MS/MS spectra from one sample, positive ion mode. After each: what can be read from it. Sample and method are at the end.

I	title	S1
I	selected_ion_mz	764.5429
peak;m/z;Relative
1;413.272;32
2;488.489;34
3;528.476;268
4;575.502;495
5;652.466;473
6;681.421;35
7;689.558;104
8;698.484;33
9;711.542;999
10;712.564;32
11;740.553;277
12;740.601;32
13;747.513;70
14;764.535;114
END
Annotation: Ion formula C40H79NO10P+; adduct and structure open. Likely class: Glycerophospholipids. A better scan would help confirm this. Confidence 0.94. Observed at 5.5 min.
Assigned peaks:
- 575.502: C37H67O4+ loss of C3H12NO6P

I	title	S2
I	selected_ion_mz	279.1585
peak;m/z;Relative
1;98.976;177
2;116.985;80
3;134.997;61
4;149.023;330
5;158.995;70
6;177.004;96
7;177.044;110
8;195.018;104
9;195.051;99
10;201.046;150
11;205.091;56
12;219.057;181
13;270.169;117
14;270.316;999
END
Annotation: Ion formula C16H23O4+; adduct and structure open. A better scan would help confirm this. Some main peaks are unassigned, so the spectrum may be mixed. Observed at 5.5 min.

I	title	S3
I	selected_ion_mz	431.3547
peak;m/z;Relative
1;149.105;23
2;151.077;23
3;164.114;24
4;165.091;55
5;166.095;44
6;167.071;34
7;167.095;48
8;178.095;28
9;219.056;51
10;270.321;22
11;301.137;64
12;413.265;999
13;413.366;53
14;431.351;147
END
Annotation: Tentative composition C28H47O3+. May be an in-source fragment. Some main peaks are unassigned, so the spectrum may be mixed. Observed at 5.5 min.

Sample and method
Organism: Mus musculus
Treatment: maternal control diet plus BPA
Material: plasma
Time: 10 months
Study: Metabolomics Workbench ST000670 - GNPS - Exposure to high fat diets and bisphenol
Keywords: Metabolomics Workbench, ST000670, MS analysis
